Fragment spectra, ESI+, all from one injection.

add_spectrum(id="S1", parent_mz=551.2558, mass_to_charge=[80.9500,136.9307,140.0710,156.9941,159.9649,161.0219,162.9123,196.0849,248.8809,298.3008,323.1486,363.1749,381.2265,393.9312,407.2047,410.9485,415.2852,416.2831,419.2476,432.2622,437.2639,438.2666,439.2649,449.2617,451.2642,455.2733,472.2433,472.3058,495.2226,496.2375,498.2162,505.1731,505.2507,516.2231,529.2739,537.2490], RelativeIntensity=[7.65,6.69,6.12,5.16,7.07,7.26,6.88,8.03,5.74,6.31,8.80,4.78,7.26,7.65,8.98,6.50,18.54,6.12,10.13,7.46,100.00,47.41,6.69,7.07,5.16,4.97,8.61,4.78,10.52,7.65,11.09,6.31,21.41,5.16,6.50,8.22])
Neutral losses: CH2O2 to 505.2507. By mass alone: 140.0710 C7H10NO2+. No confident formula. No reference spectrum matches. It comes off at 6.0 min.

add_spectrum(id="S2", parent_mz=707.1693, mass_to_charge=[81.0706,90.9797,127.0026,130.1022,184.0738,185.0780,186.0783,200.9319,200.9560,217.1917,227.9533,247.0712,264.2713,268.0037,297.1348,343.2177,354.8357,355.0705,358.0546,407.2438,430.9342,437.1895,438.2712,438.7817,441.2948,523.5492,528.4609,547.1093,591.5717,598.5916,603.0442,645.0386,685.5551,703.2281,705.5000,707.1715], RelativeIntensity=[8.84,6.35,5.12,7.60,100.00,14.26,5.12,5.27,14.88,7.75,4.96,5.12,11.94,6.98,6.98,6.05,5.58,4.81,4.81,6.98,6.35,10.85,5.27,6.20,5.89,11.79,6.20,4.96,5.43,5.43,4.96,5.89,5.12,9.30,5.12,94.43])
By mass alone: 127.0026 C5H3O4+, 81.0706 C6H9+. No confident formula. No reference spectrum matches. It comes off at 6.7 min.

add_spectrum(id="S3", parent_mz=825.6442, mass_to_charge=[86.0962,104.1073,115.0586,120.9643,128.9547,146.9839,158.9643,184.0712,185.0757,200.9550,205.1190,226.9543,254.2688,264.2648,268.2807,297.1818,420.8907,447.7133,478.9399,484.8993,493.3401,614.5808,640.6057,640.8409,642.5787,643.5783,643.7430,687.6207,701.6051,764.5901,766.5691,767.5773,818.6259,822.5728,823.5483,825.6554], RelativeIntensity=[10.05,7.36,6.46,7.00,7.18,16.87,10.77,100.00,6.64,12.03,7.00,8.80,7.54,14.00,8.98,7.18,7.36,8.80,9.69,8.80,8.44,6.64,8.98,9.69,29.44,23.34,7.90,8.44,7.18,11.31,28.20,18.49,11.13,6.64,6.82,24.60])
Tentative composition C45H91N2NaO7P+. This scan alone may not settle the call. It comes off at 6.6 min.
Peak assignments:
  86.0962 = C5H12N+
  104.1073 = C5H14NO+
  146.9839 = C4H4O4P+
  264.2648 = C16H35NNa+
  614.5808 = C39H77NNaO2+
  640.6057 = C43H78NO2+
  764.5901 = C43H84NNaO6P+
  766.5691 = C42H82NNaO7P+

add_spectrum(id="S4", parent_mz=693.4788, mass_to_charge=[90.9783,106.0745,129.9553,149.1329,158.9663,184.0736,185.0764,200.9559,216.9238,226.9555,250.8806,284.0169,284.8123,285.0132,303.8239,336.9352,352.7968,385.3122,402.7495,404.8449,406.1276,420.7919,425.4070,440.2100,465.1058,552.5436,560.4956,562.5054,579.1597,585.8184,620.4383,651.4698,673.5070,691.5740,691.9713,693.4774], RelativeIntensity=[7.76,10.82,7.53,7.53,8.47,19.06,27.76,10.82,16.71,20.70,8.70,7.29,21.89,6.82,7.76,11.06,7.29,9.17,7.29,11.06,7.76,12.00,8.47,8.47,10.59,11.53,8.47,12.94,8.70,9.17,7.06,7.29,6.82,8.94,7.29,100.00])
Neutral losses: C2H2O to 651.4698. By mass alone: 149.1329 C11H17+. No confident formula. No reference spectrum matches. It comes off at 6.7 min.

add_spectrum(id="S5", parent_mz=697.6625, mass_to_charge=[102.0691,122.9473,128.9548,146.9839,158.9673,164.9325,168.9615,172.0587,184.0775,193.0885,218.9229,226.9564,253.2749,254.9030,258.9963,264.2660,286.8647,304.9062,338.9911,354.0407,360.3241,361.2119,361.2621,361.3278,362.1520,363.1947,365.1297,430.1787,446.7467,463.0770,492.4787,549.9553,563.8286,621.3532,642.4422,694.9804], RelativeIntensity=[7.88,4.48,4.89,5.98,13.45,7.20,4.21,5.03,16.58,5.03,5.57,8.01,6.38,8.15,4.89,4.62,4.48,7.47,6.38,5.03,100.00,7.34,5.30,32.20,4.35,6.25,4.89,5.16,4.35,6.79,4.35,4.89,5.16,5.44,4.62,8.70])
Tentative composition C44H86N2NaO2+. This scan alone may not settle the call. It comes off at 6.4 min.
Peak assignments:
  264.2660 = C16H35NNa+
  492.4787 = C32H62NO2+

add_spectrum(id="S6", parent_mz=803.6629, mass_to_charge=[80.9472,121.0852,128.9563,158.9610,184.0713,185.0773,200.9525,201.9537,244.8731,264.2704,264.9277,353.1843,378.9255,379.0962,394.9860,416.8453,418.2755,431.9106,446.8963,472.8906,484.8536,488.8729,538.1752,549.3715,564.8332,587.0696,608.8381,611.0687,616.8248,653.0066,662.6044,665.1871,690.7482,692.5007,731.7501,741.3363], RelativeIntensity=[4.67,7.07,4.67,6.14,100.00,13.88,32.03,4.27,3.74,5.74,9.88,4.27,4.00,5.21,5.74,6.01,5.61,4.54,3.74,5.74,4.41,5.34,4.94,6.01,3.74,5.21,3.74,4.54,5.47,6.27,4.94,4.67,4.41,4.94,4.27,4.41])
Tentative composition C45H92N2O7P+. It comes off at 6.3 min.

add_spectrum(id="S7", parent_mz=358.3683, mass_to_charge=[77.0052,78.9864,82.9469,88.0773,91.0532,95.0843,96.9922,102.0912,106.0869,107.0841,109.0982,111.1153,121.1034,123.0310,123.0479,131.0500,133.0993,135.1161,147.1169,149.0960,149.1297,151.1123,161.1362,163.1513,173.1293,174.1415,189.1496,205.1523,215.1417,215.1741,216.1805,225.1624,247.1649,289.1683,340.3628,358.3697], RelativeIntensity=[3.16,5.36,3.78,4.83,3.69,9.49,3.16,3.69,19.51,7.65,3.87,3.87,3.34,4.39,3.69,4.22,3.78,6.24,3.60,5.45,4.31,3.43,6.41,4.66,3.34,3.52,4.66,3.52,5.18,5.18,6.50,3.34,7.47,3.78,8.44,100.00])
Tentative composition C22H48NO2+. It comes off at 6.3 min.

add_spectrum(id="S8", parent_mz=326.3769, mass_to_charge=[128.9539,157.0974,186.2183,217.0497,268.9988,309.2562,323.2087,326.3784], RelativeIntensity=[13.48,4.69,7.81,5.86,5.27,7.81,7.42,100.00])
The ion is C22H48N+. This scan alone may not settle the call. It comes off at 6.3 min.

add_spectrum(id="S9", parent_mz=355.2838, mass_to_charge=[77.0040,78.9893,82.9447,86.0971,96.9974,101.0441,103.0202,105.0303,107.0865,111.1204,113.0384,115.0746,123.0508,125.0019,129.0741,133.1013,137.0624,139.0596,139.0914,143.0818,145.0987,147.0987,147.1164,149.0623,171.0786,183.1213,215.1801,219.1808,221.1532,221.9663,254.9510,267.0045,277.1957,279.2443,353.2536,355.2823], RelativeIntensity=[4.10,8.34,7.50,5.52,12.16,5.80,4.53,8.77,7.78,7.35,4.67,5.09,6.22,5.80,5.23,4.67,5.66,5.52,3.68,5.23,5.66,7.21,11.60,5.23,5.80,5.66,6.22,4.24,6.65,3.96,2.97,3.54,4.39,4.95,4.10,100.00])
By mass alone: 147.1164 C11H15+, 133.1013 C10H13+, 113.0384 C9H5+, 107.0865 C8H11+, 86.0971 C5H12N+. Often a marker: 86.0971 (leucine or isoleucine immonium); isomers are possible. No confident formula. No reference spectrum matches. It comes off at 6.7 min.

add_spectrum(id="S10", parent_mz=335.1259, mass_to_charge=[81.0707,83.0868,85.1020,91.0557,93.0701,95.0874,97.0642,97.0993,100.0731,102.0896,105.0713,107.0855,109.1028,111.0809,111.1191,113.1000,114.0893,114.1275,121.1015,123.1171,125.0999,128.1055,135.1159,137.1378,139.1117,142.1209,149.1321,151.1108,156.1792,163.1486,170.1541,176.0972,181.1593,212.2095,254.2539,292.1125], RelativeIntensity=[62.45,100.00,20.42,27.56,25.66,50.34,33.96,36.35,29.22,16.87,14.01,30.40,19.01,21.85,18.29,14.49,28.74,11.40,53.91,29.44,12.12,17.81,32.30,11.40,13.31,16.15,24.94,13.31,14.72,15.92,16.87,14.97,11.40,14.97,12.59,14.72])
By mass alone: 170.1541 C10H20NO+, 163.1486 C12H19+, 149.1321 C11H17+, 135.1159 C10H15+, 123.1171 C9H15+, 121.1015 C9H13+, 114.1275 C7H16N+, 111.0809 C7H11O+, 107.0855 C8H11+, 93.0701 C7H9+, 85.1020 C6H13+, 81.0707 C6H9+. No confident formula. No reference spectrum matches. It comes off at 6.5 min.

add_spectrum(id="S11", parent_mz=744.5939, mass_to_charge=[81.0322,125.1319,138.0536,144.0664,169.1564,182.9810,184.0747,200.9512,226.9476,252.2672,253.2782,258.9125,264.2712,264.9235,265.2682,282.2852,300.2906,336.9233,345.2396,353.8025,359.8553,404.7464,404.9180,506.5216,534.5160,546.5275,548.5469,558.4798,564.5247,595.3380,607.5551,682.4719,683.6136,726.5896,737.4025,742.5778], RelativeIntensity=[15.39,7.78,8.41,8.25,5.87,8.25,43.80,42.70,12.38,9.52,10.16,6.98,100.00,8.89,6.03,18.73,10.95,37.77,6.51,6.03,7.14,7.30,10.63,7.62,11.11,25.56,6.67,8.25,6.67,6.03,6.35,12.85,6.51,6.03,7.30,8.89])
By mass alone: 144.0664 C6H10NO3+, 125.1319 C9H17+. No confident formula. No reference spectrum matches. It comes off at 6.6 min.

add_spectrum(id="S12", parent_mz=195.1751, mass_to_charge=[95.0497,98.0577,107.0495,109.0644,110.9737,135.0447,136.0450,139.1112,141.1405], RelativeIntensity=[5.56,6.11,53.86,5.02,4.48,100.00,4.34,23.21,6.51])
Likely formula C13H22O ([M+H]+, ion C13H23O+). Much of the strong signal is not assigned to this ion. It comes off at 6.2 min.

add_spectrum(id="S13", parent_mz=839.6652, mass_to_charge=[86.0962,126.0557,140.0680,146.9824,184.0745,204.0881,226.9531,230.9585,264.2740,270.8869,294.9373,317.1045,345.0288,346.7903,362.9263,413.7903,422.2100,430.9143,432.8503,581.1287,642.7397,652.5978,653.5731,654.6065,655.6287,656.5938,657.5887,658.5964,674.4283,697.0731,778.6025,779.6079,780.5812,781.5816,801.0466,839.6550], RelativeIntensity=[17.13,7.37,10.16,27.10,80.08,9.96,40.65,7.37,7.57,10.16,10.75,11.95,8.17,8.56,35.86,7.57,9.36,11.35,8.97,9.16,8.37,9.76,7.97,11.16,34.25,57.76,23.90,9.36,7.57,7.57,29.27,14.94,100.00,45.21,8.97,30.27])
Tentative composition C46H93N2NaO7P+. It comes off at 6.6 min.
Peak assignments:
  86.0962 = C5H12N+
  126.0557 = C6H8NO2+
  140.0680 = C5H11NNaO2+
  146.9824 = C2H5NaO4P+
  657.5887 = C40H78N2NaO3+
  779.6079 = C43H85N2NaO6P+
  839.6550 = C46H93N2NaO7P+ precursor

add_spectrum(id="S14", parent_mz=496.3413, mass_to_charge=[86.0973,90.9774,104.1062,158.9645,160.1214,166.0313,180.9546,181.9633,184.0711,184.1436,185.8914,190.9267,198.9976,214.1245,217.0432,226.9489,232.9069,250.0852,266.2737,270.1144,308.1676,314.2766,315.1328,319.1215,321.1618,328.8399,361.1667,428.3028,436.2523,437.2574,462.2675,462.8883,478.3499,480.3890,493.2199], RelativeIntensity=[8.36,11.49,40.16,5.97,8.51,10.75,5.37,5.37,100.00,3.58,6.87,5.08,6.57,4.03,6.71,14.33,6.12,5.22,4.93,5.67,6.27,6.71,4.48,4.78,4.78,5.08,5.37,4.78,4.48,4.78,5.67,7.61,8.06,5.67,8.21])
The ion is C24H51NO7P+. It comes off at 6.2 min.

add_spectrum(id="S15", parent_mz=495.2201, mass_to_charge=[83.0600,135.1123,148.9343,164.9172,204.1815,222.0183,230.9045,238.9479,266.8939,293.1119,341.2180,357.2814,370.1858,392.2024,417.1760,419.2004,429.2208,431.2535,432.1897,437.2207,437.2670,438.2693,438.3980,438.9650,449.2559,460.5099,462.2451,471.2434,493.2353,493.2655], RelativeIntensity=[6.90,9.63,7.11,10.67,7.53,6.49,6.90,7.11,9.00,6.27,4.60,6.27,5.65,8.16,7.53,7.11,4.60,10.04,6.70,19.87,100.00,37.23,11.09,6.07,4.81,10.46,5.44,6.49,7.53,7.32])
By mass alone: 135.1123 C5H15N2O2+, 83.0600 C4H7N2+. No confident formula. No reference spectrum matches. It comes off at 6.0 min.

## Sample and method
Organism: Propionibacterium acidifaciens
Mass spectrometer: maXis
Method: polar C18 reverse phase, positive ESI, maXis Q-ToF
Material: bacterial culture
Extract: methanol
Medium: fecal culture medium with bile salts
Time: 72 h anaerobic incubation
Strain: Propionibacterium acidifaciens F0233
Dataset: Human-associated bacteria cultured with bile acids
